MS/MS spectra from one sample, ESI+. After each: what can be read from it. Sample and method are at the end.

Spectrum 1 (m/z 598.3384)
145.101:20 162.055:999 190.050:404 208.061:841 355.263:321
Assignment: Formula candidates: C34H48NO8+ (score 0.80, explains 100%). Assuming C34H48NO8+: fragments: 355.263 C24H35O2+, 208.061 C10H10NO4+, 190.050 C10H8NO3+, 162.055 C9H8NO2+. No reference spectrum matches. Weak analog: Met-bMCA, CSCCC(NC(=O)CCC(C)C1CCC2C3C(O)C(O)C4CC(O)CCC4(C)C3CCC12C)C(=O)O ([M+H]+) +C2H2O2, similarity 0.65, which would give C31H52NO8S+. It comes off at 509 s.

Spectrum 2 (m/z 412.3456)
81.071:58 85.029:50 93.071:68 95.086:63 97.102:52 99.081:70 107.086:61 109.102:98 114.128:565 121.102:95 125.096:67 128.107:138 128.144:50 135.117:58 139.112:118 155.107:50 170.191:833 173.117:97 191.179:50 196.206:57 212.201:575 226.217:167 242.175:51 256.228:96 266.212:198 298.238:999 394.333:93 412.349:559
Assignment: Small ions: 170.191 C11H24N+, 139.112 C9H15O+, 135.117 C10H15+, 128.144 C8H18N+, 128.107 C7H14NO+, 125.096 C8H13O+, 121.102 C9H13+, 114.128 C7H16N+, 109.102 C8H13+, 107.086 C8H11+, 99.081 C6H11O+, 97.102 C7H13+, 95.086 C7H11+, 93.071 C7H9+, 81.071 C6H9+. No formula scored well. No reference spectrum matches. It comes off at 501 s.

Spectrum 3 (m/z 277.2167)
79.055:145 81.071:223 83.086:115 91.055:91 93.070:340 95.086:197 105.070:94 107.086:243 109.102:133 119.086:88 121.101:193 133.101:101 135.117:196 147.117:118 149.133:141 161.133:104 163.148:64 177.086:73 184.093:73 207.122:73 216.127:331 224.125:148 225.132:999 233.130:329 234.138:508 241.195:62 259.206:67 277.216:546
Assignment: Ion formula C18H29O2+; adduct and structure open. It comes off at 520 s.

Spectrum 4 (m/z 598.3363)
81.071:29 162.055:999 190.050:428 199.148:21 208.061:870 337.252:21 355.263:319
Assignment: Formula candidates: C27H53NO11P+ (score 0.58, explains 98%); C34H48NO8+ (score 0.16, explains 98%). If right, neutral C27H52NO11P, [M+H]+. Assuming C27H53NO11P+: fragments: 208.061 C10H10NO4+, 190.050 C10H8NO3+, 162.055 C9H8NO2+. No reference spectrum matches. It comes off at 510 s.

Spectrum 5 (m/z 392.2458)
79.055:76[C6H7+] 81.071:935[C6H9+] 83.086:76[C6H11+] 93.070:111[C7H9+] 95.086:999[C7H11+] 107.086:115[C8H11+] 109.102:410[C8H13+] 121.102:146[C9H13+] 123.117:307[C9H15+] 131.086:96[C10H11+] 133.101:77[C10H13+] 135.117:131[C10H15+] 137.133:292[C10H17+] 145.101:94[C11H13+] 147.117:83[C11H15+] 149.133:115[C11H17+] 151.148:135[C11H19+] 159.117:117[C12H15+] 161.133:81[C12H17+] 163.112:83[C11H15O+] 163.148:101[C12H19+] 173.133:219[C13H17+] 177.128:88[C12H17O+] 187.148:104[C14H19+] 191.143:89[C13H19O+] 243.211:281[C18H27+] 261.222:263[C18H29O+] 293.248:851[C19H33O2+]
Assignment: Likely formula C19H34O5S ([M+NH4]+, ion C19H38NO5S+). Estimated probability 0.75. It comes off at 505 s.

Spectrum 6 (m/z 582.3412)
81.071:58[C6H9+] 95.086:24 135.117:25 146.060:291[C9H8NO+] 147.117:21 161.133:34 162.055:999[C9H8NO2+] 174.055:135[C10H8NO2+] 190.050:374[C10H8NO3+] 192.066:199[C10H10NO3+] 208.061:727[C10H10NO4+] 355.263:34 357.279:96[C24H37O2+] 550.334:35
Assignment: Likely formula C34H47NO7 ([M+H]+, ion C34H48NO7+). Class: Steroids and steroid derivatives. A better scan would help confirm this. Estimated probability 0.87. It comes off at 502 s.
Possible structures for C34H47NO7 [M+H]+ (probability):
- CC(CCC(=O)O)C1CCC2C3C(O)CC4CC(OC(=O)CC5C(=O)Nc6ccccc65)CCC4(C)C3CC(O)C12C (in silico), p=0.13
- none of these, p=0.87

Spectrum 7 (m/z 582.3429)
81.071:25 95.086:22 135.117:25 146.060:250[C9H8NO+] 147.117:23 161.133:21 162.055:999[C9H8NO2+] 174.055:123[C10H8NO2+] 190.050:384[C10H8NO3+] 192.066:177[C10H10NO3+] 208.061:645[C10H10NO4+] 240.121:53 357.279:75[C24H37O2+] 550.336:115
Assignment: Likely formula C34H47NO7 ([M+H]+, ion C34H48NO7+). Class: Steroids and steroid derivatives. A better scan would help confirm this. Estimated probability 0.91. It comes off at 511 s.
Possible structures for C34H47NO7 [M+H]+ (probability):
- CC(CCC(=O)O)C1CCC2C3C(O)CC4CC(OC(=O)CC5C(=O)Nc6ccccc65)CCC4(C)C3CC(O)C12C (in silico), p=0.15
- none of these, p=0.85

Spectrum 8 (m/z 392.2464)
81.071:896[C6H9+] 83.086:92[C6H11+] 93.070:126[C7H9+] 95.086:999[C7H11+] 107.086:130[C8H11+] 109.102:442[C8H13+] 121.102:149[C9H13+] 123.117:303[C9H15+] 125.096:75[C8H13O+] 131.086:106[C10H11+] 133.101:84[C10H13+] 135.117:140[C10H15+] 137.133:266[C10H17+] 145.101:85[C11H13+] 147.117:92[C11H15+] 149.133:111[C11H17+] 151.148:143[C11H19+] 159.117:108[C12H15+] 161.133:87[C12H17+] 163.148:85[C12H19+] 173.133:221[C13H17+] 177.128:78[C12H17O+] 187.148:88[C14H19+] 191.143:80[C13H19O+] 203.128:169[C10H19O4+] 243.211:223[C18H27+] 261.221:235[C18H29O+] 293.248:723[C19H33O2+]
Assignment: Likely formula C19H34O5S ([M+NH4]+, ion C19H38NO5S+). Estimated probability 0.75. It comes off at 513 s.

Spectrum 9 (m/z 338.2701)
79.055:30 81.071:56[C6H9+] 91.055:25 93.071:55[C7H9+] 95.086:54[C7H11+] 99.081:122[C6H11O+] 105.070:26 107.086:29 119.086:33 121.102:41[C9H13+] 133.102:25 135.117:45[C10H15+] 145.102:27 151.112:49[C10H15O+] 161.133:45[C12H17+] 163.112:26 179.143:96[C12H19O+] 222.185:210[C14H24NO+] 240.196:234[C14H26NO2+] 259.205:35 277.217:49[C18H29O2+] 320.259:999[C20H34NO2+] 321.242:36 338.271:130[precursor]
Assignment: A weak lead: NAE 18:3;O, C20H35NO3, [M+H]+. Estimated probability 0.67. It comes off at 506 s.

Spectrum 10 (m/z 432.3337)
80.050:53[C5H6N+] 81.071:51[C6H9+] 83.086:46[C6H11+] 88.113:41[C5H14N+] 89.060:59 94.066:65[C6H8N+] 95.086:71[C7H11+] 110.060:53[C6H8NO+] 132.066:87[C5H10NO3+] 133.086:51 262.253:55 264.269:262[C18H34N+] 276.268:131 278.284:52[C19H36N+] 282.279:125[C18H36NO+] 294.279:59[C19H36NO+] 306.279:203[C20H36NO+] 318.279:51[C21H36NO+] 336.290:59[C21H38NO2+] 348.290:86[C22H38NO2+] 360.290:51[C23H38NO2+] 366.301:410[C22H40NO3+] 368.317:43[C22H42NO3+] 378.301:361[C23H40NO3+] 384.311:61[C22H42NO4+] 396.311:999[C23H42NO4+] 414.322:674[C23H44NO5+] 432.340:216
Assignment: Likely formula C23H45NO6 ([M+H]+, ion C23H46NO6+). Estimated probability 0.78. It comes off at 513 s.

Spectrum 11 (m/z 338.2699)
79.055:34 81.071:57[C6H9+] 93.070:46[C7H9+] 95.086:61[C7H11+] 97.102:39 99.081:163[C6H11O+] 107.086:46[C8H11+] 121.102:30 125.097:60[C8H13O+] 135.117:34 145.101:29 151.112:49[C10H15O+] 154.123:177[C9H16NO+] 161.133:55[C12H17+] 163.111:29 175.148:26 179.143:37 180.102:58[C10H14NO2+] 208.133:166[C12H18NO2+] 222.185:185[C14H24NO+] 240.159:135[C13H22NO3+] 240.196:218[C14H26NO2+] 259.206:48[C18H27O+] 292.235:31 306.207:102 320.259:999[C20H34NO2+] 321.242:27 338.270:181[precursor]
Assignment: A weak lead: NAE 18:3;O, C20H35NO3, [M+H]+. Estimated probability 0.67. It comes off at 512 s.

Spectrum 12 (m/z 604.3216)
81.071:28 93.070:23 95.086:30 107.086:26 109.102:30 214.048:999[C10H9NNaO3+] 230.043:116[C10H9NNaO4+] 277.216:27 292.227:21 390.301:28 413.266:74[C24H38NaO4+] 586.343:25 604.323:926[precursor]
Assignment: Likely formula C34H47NO7 ([M+Na]+, ion C34H47NNaO7+). Class: Steroids and steroid derivatives. Another ion of the same compound would help confirm this. Estimated probability 0.80. It comes off at 509 s.

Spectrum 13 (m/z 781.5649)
81.070:26 93.071:22 95.086:21 107.086:33 119.086:21 121.101:23 133.101:30 145.101:24 159.117:47[C12H15+] 161.132:23 199.148:20 213.164:55[C16H21+] 227.179:23 241.158:22 243.174:27 267.211:22 279.211:23 282.280:123 283.284:43 285.222:21 291.229:26 319.242:93[C24H31+] 337.253:373[C24H33O+] 355.264:999[C24H35O2+] 373.274:320[C24H37O3+] 391.189:33
Assignment: Best ion formula, uncertain: C48H77O8+. A better scan would help confirm this. Estimated probability 0.89. It comes off at 524 s.

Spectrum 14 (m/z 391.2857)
81.069:88 95.084:83 105.068:68 107.084:71 109.100:100 121.099:62 133.099:70 145.099:231 147.115:84 149.024:265[C8H5O3+] 149.133:107[C11H17+] 159.117:132[C12H15+] 161.133:79[C12H17+] 173.116:104 173.131:60 187.131:75 199.148:83[C15H19+] 201.164:64[C15H21+] 213.164:79[C16H21+] 215.179:86[C16H23+] 273.206:91[C15H29O4+] 290.212:316 291.215:999 309.258:574[C23H33+] 319.242:81[C24H31+] 337.253:229[C24H33O+] 355.263:693[C24H35O2+] 373.273:313[C24H37O3+]
Assignment: Tentatively 12-Ketolithocholic acid, CC(CCC(=O)O)C1CCC2C3CCC4CC(O)CCC4(C)C3CC(=O)C12C (C24H38O4, [M+H]+). Class: Steroids and steroid derivatives. Estimated probability 0.61. It comes off at 502 s.
Possible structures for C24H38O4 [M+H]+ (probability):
- 12-Ketolithocholic acid, CC(CCC(=O)O)C1CCC2C3CCC4CC(O)CCC4(C)C3CC(=O)C12C, p=0.61
- 3beta-Hydroxy-11-oxo-5beta-cholan-24-oic Acid, CC(CCC(=O)O)C1CCC2C3CCC4CC(O)CCC4(C)C3C(=O)CC12C, p=0.04
- 7beta-Hydroxy-12-oxo-5beta-cholan-24-oic Acid, CC(CCC(=O)O)C1CCC2C3C(O)CC4CCCCC4(C)C3CC(=O)C12C, p=0.04
- 3a,7k-chenodeoxy-cholic-acid, CC(CCC(=O)O)C1CCC2C3C(=O)CC4CC(O)CCC4(C)C3CCC12C, p=0.03
- none of these, p=0.28

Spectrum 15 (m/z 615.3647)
162.055:671[C9H8NO2+] 190.050:341[C10H8NO3+] 208.061:999[C10H10NO4+] 355.263:365[C24H35O2+]
Assignment: Best ion formula, uncertain: C34H51N2O8+. Class: Steroids and steroid derivatives. Estimated probability 0.65. It comes off at 508 s.

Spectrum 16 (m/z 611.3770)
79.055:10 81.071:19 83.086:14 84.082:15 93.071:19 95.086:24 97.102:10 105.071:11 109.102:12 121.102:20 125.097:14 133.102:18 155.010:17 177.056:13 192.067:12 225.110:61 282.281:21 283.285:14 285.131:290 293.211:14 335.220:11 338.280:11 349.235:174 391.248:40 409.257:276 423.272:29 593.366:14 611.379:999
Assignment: Small ions: 133.102 C10H13+, 121.102 C9H13+, 95.086 C7H11+, 93.071 C7H9+, 84.082 C5H10N+, 81.071 C6H9+. Formula candidates: C31H56NaO10+ (score 0.29, explains 90%). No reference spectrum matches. It comes off at 527 s.

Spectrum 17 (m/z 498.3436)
81.070:42[C6H9+] 93.069:46[C7H9+] 95.085:98[C7H11+] 97.064:36 99.081:113[C6H11O+] 107.086:31 109.102:82[C8H13+] 119.086:50[C9H11+] 127.112:31 133.101:36 137.096:42[C9H13O+] 139.112:163[C9H15O+] 151.112:190[C10H15O+] 155.107:182[C9H15O2+] 159.117:31 165.128:167[C11H17O+] 167.107:45[C10H15O2+] 170.117:33 173.118:82[C9H17O3+] 177.128:69[C12H17O+] 179.107:30 195.004:74 195.138:94[C12H19O2+] 247.206:45[C17H27O+] 257.189:32 275.201:201[C18H27O2+] 293.211:999[C18H29O3+] 311.222:448[C18H31O4+]
Assignment: Best ion formula, uncertain: C27H48NO7+. Estimated probability 0.89. It comes off at 521 s.

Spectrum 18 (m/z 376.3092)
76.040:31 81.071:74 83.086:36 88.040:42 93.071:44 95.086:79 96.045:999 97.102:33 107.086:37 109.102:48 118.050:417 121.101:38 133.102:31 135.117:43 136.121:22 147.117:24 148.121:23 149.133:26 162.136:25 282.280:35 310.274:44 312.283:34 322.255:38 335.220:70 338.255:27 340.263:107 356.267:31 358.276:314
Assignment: Small ions: 118.050 C4H8NO3+, 96.045 C5H6NO+, 95.086 C7H11+, 81.071 C6H9+. No formula scored well. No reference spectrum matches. It comes off at 522 s.

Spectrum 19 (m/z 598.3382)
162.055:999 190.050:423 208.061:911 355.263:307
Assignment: Formula candidates: C34H48NO8+ (score 0.80, explains 100%). Assuming C34H48NO8+: fragment formulas: 355.263 C24H35O2+, 208.061 C10H10NO4+, 190.050 C10H8NO3+, 162.055 C9H8NO2+. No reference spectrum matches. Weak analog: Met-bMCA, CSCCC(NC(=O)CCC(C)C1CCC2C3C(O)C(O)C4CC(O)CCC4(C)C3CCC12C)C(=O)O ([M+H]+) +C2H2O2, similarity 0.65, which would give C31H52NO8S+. It comes off at 503 s.

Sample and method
Organism or sample type: Mus musculus
Mass spectrometer: Q Exactive
Preparation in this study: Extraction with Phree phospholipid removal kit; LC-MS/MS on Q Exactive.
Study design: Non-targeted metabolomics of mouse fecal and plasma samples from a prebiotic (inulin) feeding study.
This injection: treatment: inulin prebiotic; material: feces; extract: Phree phospholipid removal kit
Data set: Plasma and Fecal Samples
Keywords: metabolomics, plasma
Accession: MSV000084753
